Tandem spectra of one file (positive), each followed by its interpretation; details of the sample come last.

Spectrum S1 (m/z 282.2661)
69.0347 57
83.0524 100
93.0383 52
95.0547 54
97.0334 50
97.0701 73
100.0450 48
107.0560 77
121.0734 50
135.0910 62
Formula: undetermined. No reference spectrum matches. Retention time: 359 s.

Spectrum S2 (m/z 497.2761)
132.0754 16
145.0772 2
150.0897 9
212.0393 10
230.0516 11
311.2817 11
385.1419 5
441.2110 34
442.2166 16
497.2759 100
Ion formula probably C26H34N8NaO+. A better scan would help confirm this. Retention time: 341 s.
Fragment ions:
- 497.2759 C26H34N8NaO+ (precursor)
- 441.2110 C22H26N8NaO+
- 150.0897 C7H13NNaO+

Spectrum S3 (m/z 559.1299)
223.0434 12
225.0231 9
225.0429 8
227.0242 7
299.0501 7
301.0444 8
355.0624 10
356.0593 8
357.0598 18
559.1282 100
Ion formula probably C26H25ClN6NaO3S+. A better scan would help confirm this. Retention time: 372 s.
Possible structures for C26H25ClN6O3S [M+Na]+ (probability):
- N#CCCN(C1CCCC1)S(=O)(=O)c1ccc(Nc2ncc3c(n2)-c2ccc(Cl)cc2NC(=O)C3)cc1 0.08
- [C-]#[N+]CCN(C1CCCC1)S(=O)(=O)c1ccc(Nc2ncc3c(n2)-c2ccc(Cl)cc2NC(=O)C3)cc1 0.03
- not listed 0.89

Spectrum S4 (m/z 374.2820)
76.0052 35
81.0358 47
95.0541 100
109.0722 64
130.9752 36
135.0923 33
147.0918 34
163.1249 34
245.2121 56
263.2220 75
Low-mass fragments fit 147.0918 C9H11N2+. Formula: undetermined. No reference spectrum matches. Retention time: 246 s.

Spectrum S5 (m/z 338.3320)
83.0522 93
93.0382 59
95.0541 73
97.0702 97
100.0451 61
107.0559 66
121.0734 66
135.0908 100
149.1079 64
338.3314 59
Formula: undetermined. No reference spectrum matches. Retention time: 406 s.

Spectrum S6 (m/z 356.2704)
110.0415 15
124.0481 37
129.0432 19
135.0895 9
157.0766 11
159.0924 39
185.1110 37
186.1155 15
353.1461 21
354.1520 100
Formula: undetermined. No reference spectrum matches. Retention time: 249 s.

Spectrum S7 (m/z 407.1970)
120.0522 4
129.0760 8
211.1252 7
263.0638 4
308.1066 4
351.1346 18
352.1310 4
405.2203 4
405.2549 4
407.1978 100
Mass differences fit C4H8 to 351.1346. Formula: undetermined. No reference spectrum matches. Retention time: 247 s.

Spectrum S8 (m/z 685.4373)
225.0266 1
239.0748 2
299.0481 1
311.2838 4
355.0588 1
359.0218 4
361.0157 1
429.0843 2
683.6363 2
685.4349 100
Ion formula C42H63NaO4P+; adduct and structure open. Another ion of the same compound would help confirm this. Retention time: 532 s.

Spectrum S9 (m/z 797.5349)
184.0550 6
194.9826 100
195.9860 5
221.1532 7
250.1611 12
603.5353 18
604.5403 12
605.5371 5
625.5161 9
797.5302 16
Ion formula probably C42H79NaO10P+. Retention time: 371 s.
Fragment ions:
- 797.5302 C42H79NaO10P+ (precursor)
- 603.5353 C39H71O4+
- 221.1532 C14H21O2+
- 194.9826 C6H5NaO4P+

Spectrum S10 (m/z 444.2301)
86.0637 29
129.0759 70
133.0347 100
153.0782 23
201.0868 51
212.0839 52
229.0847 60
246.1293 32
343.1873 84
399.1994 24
Formula: undetermined. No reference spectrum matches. Retention time: 156 s.

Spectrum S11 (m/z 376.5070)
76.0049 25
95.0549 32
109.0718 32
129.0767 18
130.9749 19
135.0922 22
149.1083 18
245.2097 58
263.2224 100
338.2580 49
Likely inorganic or metal-containing ion. A better scan would help confirm this. Retention time: 243 s.

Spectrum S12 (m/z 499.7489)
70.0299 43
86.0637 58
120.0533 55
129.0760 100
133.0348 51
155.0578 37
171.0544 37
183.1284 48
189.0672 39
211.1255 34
Formula: undetermined. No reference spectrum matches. Retention time: 169 s.

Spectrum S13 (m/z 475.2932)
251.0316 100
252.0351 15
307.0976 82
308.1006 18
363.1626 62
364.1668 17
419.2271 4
Ion formula probably C26H35N8O+. Another ion of the same compound would help confirm this. Much of the strong signal is not assigned to this ion. Retention time: 339 s.

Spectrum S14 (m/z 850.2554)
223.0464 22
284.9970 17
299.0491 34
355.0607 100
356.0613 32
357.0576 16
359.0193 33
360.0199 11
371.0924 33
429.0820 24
Ion formula probably C42H44NO18+. Another ion of the same compound would help confirm this. Retention time: 457 s.
Fragment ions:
- 429.0820 C21H17O10+
- 371.0924 C23H15O5+
- 284.9970 C6H7NO12+•

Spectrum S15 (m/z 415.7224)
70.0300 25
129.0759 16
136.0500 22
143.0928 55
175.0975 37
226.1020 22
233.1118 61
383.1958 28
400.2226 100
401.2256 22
Low-mass fragments fit 143.0928 C5H11N4O+, 136.0500 C6H6N3O+. Formula: undetermined. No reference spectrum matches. Retention time: 142 s.

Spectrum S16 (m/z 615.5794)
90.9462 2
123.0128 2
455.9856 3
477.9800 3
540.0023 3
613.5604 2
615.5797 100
Likely inorganic or metal-containing ion. Retention time: 537 s.

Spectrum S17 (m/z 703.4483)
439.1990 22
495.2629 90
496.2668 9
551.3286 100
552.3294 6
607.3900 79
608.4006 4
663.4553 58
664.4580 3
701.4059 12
Ion formula probably C42H65NaO5P+. Retention time: 509 s.
Fragment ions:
- 663.4553 C42H64O4P+
- 551.3286 C34H48O4P+
- 495.2629 C28H41NaO4P+

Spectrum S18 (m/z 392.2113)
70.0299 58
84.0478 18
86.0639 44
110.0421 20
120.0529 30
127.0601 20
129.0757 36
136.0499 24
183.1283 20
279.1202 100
Formula: undetermined. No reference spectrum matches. Retention time: 150 s.

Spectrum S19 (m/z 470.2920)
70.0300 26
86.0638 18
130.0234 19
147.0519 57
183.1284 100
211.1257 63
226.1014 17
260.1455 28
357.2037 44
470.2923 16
Formula: undetermined. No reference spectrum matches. Retention time: 144 s.

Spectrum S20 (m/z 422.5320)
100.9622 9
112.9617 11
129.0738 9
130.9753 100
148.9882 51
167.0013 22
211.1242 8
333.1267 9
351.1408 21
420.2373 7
Likely inorganic or metal-containing ion. Retention time: 250 s.

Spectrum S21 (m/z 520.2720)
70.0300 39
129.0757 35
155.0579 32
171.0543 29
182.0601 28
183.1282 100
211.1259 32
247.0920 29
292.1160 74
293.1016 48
Formula: undetermined. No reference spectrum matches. Retention time: 147 s.

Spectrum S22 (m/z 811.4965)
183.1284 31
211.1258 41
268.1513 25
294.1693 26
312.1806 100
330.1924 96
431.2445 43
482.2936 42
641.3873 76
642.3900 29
Formula: undetermined. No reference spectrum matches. Retention time: 186 s.

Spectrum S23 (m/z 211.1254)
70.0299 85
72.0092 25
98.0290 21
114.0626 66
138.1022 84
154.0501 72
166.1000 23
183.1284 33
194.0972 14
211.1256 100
Mass differences fit NH3 to 194.0972. Formula: undetermined. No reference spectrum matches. Retention time: 162 s.

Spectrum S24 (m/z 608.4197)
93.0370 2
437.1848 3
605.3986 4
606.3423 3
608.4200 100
Ion formula probably C31H64NO6P2+. A better scan would help confirm this. Retention time: 474 s.

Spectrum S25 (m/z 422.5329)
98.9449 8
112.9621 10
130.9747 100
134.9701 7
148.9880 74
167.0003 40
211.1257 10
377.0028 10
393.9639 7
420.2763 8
Likely inorganic or metal-containing ion. Retention time: 294 s.

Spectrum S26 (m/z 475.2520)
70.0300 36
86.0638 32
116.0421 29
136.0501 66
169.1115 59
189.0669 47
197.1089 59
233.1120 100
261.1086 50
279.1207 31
Low-mass fragments fit 136.0501 C6H6N3O+. Formula: undetermined. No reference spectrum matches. Retention time: 155 s.

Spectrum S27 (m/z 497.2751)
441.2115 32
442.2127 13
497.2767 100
Ion formula probably C27H37N4O5+. A better scan would help confirm this. Retention time: 349 s.

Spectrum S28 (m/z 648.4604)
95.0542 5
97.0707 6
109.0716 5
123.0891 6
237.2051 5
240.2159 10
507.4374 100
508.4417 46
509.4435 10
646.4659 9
Ion formula C34H67NO8P+; adduct and structure open. Retention time: 419 s.

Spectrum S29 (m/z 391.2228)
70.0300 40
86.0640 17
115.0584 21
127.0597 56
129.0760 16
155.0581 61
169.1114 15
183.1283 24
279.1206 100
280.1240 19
Formula: undetermined. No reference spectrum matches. Retention time: 148 s.

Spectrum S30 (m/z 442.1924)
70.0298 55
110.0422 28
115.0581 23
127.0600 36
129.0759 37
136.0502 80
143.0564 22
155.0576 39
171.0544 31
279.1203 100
Low-mass fragments fit 136.0502 C6H6N3O+. Formula: undetermined. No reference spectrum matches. Retention time: 142 s.

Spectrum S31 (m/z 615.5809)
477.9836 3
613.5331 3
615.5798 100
Likely inorganic or metal-containing ion. A better scan would help confirm this. Retention time: 534 s.

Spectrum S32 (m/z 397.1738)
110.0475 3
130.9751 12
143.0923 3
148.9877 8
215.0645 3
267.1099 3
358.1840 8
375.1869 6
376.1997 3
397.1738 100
Ion formula probably C20H26N2NaO5+. A better scan would help confirm this. Retention time: 276 s.

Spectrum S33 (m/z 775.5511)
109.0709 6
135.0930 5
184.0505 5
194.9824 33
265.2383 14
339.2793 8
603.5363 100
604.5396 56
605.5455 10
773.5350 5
Ion formula probably C42H80O10P+. Retention time: 369 s.

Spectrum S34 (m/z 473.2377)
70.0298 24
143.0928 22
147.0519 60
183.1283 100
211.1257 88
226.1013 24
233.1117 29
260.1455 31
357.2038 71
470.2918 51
Low-mass fragments fit 143.0928 C5H11N4O+. Formula: undetermined. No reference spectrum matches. Retention time: 143 s.

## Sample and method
Organism listed for the study: Skin microbe isolates
Instrument: impact HD
This injection: setting: human skin isolate; medium: TSB; material: culture extract of skin isolate; extract: SPE HLB, 100% MeOH elution
Dataset: Human Skin Microbiome Isolates
